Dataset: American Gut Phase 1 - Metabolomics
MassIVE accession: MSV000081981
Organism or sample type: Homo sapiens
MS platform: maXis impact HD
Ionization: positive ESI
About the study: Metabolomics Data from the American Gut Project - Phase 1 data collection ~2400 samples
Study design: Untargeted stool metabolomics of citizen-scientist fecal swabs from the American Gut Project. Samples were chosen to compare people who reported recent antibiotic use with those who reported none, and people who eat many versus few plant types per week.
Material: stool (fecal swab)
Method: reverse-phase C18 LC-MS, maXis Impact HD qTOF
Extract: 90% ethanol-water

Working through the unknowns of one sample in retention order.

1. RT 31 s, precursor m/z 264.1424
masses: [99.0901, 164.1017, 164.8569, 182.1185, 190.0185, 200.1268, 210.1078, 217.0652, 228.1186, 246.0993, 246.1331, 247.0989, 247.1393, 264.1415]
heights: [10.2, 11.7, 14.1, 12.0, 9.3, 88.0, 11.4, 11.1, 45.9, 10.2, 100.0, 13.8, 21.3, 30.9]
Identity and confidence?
C11H22NO6+; most likely C11H21NO6 as [M+H]+. No structure assigned. Likely class: Carboxylic acids and derivatives. A better scan would help confirm this.
Structure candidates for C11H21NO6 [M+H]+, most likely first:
CC(C)CC(NCC(=O)C(O)C(O)CO)C(=O)O: 0.16
CC(C)CC(NCC1(O)OCC(O)C1O)C(=O)O (in silico): 0.04
something else: 0.80
Annotated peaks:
264.1415: C11H22NO6+ (precursor)
246.1331: C11H20NO5+ (H2O lost)
200.1268: C10H18NO3+ (CH2O2 + H2O lost)

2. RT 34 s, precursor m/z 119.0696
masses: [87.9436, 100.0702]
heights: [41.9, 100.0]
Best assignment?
Best ion formula, uncertain: C5H11O3+. A better scan would help confirm this.

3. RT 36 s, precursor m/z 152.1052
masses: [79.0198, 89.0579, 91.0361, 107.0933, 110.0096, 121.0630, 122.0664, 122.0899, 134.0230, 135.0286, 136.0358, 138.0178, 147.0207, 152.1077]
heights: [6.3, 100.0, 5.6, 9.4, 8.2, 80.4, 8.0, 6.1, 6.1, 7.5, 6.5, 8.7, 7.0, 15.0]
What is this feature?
Mass differences fit CH5N to 121.0630.

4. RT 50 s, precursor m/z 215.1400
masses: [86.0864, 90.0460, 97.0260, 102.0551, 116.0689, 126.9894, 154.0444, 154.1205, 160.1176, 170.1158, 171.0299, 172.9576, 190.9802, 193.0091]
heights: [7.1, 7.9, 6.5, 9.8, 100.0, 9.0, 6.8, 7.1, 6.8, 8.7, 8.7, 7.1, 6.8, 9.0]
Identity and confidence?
Ion formula C10H19N2O3+; adduct and structure open. A better scan would help confirm this. Much of the strong signal is not assigned to this ion.

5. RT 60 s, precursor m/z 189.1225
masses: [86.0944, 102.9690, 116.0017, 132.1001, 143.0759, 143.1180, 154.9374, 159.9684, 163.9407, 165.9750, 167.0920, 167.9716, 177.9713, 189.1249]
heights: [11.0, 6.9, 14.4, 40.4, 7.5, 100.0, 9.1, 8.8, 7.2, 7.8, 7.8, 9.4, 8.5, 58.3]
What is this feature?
Mass differences fit CH2O2 to 143.1180. Low-mass fragments fit 143.1180 C7H15N2O+.

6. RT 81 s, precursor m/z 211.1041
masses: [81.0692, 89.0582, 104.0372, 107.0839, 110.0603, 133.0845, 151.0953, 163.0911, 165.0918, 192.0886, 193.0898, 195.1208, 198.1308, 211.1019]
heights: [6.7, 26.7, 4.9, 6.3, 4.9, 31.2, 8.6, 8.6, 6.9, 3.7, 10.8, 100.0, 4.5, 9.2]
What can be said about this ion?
Best ion formula, uncertain: C8H16N2NaO3+. This ion alone may not settle the call. Much of the strong signal is not assigned to this ion.

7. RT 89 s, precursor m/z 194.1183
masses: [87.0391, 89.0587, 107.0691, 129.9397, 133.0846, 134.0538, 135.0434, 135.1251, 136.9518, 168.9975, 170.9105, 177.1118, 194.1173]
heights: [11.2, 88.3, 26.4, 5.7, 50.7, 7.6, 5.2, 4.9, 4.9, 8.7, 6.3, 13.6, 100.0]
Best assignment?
Best ion formula, uncertain: C11H16NO2+. A better scan would help confirm this.

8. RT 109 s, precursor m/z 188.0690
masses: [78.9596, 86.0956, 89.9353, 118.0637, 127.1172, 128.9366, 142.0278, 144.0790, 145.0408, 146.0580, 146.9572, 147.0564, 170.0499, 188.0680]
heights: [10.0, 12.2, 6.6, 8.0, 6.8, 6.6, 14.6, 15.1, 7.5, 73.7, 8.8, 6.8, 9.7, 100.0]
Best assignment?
Mass differences fit C2H2O to 146.0580, CO2 to 144.0790, C2H6O to 142.0278.

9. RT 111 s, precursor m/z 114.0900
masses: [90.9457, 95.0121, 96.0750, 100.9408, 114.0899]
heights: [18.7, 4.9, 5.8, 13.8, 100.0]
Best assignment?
Likely inorganic or metal-containing ion. A better scan would help confirm this.

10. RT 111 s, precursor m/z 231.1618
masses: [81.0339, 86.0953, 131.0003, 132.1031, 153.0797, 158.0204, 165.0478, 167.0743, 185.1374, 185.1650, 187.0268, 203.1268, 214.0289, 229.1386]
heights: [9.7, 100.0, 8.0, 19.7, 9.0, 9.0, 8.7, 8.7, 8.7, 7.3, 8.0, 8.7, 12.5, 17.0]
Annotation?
Low-mass fragments fit 86.0953 C5H12N+. Often a marker: 86.0953 (leucine or isoleucine immonium); isomers are possible.

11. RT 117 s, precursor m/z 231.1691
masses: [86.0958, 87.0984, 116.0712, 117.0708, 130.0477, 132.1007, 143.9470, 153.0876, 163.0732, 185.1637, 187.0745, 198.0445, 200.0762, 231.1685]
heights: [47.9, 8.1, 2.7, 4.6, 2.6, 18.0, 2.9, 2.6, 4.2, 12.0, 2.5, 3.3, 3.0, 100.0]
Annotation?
C11H23N2O3+; most likely C11H22N2O3 as [M+H]+. No structure assigned. Likely class: Carboxylic acids and derivatives. A better scan would help confirm this.
Structure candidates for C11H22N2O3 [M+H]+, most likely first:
Valylleucine, CC(C)CC(NC(=O)C(N)C(C)C)C(=O)O: 0.07
ValylIsoleucine, CCC(C)C(NC(=O)C(N)C(C)C)C(=O)O: 0.06
Leucylvaline, CC(C)CC(N)C(=O)NC(C(=O)O)C(C)C: 0.05
CCCCNCC(=O)NC(C(=O)O)C(C)C: 0.03
2-(5-aminopentanoylamino)-4-methylpentanoic acid, CC(C)CC(NC(=O)CCCCN)C(=O)O: 0.03
something else: 0.76
Annotated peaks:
231.1685: C11H23N2O3+ (precursor)
185.1637: C10H21N2O+ (CH2O2 lost)
132.1007: C6H14NO2+ (C5H9NO lost)
116.0712: C5H10NO2+
86.0958: C5H12N+

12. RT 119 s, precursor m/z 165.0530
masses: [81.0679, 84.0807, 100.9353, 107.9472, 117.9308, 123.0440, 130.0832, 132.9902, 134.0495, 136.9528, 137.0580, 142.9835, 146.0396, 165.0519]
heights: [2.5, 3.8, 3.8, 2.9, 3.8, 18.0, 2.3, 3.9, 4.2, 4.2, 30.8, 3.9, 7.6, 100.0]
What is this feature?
Mass differences fit CO to 137.0580.

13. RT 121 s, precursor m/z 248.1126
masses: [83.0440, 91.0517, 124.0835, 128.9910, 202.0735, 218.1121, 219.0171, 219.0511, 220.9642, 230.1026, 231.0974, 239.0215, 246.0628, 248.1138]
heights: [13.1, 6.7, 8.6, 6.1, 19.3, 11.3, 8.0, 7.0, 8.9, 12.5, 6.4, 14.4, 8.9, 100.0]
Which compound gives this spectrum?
Best ion formula, uncertain: C11H14N5O2+. A better scan would help confirm this.

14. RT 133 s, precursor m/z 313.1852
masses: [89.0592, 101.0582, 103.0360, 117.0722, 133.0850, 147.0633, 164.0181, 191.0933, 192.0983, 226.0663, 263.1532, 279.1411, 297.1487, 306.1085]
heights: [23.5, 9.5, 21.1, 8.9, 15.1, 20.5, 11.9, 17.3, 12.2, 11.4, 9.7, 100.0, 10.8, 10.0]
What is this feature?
Low-mass fragments fit 89.0592 C4H9O2+. Often a marker: 89.0592 (polyethylene glycol unit); isomers are possible.

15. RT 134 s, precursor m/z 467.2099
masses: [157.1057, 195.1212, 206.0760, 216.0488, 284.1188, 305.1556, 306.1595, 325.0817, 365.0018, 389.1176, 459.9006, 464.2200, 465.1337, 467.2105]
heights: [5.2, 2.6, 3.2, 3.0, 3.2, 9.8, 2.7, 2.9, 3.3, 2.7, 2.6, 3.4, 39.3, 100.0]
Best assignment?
Best ion formula, uncertain: C18H36NaO12+. A better scan would help confirm this.

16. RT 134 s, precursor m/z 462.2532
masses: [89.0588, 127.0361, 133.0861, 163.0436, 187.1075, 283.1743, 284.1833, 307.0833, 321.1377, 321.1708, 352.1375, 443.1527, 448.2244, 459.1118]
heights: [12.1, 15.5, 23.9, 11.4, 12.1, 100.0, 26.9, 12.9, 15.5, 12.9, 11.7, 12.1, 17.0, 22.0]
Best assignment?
Best ion formula, uncertain: C18H40NO12+. A better scan would help confirm this.

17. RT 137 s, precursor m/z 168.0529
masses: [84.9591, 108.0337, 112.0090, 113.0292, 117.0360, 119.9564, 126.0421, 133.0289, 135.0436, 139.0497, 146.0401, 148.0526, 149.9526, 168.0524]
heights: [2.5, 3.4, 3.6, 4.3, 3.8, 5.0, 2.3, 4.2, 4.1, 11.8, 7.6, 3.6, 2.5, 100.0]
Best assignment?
Mass differences fit C2H2O to 126.0421. Low-mass fragments fit 139.0497 C6H7N2O2+.

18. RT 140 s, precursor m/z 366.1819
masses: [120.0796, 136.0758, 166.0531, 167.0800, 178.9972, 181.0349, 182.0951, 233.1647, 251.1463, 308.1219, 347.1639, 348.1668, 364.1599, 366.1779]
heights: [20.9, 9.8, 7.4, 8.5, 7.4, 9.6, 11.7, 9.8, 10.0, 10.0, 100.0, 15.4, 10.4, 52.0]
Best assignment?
Low-mass fragments fit 136.0758 C8H10NO+.

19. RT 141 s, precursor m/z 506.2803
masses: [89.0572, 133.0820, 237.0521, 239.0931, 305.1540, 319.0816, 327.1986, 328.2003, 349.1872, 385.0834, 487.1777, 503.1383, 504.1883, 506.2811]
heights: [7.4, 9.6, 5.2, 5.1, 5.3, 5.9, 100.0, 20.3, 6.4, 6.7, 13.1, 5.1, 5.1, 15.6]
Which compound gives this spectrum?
Best ion formula, uncertain: C20H44NO13+. A better scan would help confirm this.

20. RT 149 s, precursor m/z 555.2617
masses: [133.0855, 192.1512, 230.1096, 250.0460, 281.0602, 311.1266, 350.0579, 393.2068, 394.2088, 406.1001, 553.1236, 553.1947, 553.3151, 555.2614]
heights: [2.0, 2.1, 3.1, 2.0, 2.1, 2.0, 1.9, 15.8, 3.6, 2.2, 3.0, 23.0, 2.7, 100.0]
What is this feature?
Best ion formula, uncertain: C22H44NaO14+. This ion alone may not settle the call.

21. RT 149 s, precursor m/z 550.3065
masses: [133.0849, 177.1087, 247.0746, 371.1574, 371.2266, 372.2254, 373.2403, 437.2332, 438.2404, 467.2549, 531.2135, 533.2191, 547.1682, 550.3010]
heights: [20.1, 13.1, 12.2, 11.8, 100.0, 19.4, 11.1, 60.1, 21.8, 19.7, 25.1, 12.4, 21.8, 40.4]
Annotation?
Best ion formula, uncertain: C22H48NO14+. A better scan would help confirm this.

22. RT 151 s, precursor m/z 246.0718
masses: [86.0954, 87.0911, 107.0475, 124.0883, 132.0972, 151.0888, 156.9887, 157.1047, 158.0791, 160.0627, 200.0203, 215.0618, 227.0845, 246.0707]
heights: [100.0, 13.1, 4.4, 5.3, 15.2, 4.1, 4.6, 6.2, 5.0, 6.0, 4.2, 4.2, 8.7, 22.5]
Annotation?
Low-mass fragments fit 87.0911 C4H11N2+, 86.0954 C5H12N+. Often a marker: 86.0954 (leucine or isoleucine immonium); isomers are possible. Ranked ion formulas (unconfirmed): C8H12N3O6+ (score 0.12, explains 42%).

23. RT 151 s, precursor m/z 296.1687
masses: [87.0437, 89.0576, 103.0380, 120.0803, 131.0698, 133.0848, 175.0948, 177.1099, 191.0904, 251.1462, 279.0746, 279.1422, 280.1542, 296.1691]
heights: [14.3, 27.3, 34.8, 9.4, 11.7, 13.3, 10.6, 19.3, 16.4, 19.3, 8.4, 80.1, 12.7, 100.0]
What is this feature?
Best ion formula, uncertain: C12H26NO7+. A better scan would help confirm this.
Structure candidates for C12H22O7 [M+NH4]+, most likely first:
1,4,7,10,13,16-hexaoxacyclooctadecan-2-one, O=C1COCCOCCOCCOCCOCCO1: 0.46
something else: 0.54
Annotated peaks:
296.1691: C12H26NO7+ (precursor)
279.1422: C12H23O7+ (NH3 lost)
191.0904: C8H15O5+
131.0698: C6H11O3+
103.0380: C4H7O3+
87.0437: C4H7O2+

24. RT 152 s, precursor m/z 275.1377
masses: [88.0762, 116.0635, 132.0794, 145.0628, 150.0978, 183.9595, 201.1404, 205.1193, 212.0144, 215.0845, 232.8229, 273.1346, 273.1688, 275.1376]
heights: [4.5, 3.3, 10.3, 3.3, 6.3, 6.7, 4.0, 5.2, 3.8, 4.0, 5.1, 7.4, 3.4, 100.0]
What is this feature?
Best ion formula, uncertain: C15H19N2O3+. A better scan would help confirm this.

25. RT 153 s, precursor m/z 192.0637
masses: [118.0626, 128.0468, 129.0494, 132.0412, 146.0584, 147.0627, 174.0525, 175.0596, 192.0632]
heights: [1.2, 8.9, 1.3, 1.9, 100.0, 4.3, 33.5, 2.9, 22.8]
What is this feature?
Mass differences fit H2O to 174.0525, CH2O2 to 146.0584.

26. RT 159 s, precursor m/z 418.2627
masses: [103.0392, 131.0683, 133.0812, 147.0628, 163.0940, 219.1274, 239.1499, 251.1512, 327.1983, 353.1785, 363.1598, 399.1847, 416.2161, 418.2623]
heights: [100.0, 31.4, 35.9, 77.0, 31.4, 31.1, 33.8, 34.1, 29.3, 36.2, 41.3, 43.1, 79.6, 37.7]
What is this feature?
Mass differences fit C3H9NO2 to 327.1983. Low-mass fragments fit 103.0392 C4H7O3+.

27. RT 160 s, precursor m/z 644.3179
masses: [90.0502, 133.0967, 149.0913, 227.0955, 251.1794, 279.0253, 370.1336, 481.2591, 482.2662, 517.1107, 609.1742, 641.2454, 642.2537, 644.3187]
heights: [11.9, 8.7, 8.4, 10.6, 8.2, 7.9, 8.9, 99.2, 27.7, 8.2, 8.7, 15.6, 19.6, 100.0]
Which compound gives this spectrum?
Mass differences fit C6H10O5 to 482.2662. Low-mass fragments fit 149.0913 C5H13N2O3+, 133.0967 C5H13N2O2+.

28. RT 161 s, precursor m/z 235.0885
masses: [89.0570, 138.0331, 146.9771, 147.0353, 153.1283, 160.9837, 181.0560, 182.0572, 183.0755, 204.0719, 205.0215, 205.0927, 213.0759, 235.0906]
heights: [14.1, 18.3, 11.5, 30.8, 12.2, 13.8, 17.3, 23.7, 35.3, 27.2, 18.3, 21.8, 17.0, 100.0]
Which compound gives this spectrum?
Mass differences fit 3 H2O to 181.0560.

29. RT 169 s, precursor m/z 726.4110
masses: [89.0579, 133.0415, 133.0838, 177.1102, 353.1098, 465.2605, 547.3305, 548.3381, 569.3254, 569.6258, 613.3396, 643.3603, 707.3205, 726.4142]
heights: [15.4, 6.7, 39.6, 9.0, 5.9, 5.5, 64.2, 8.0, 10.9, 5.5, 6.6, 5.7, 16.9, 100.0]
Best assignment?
Best ion formula, uncertain: C30H64NO18+. A better scan would help confirm this.
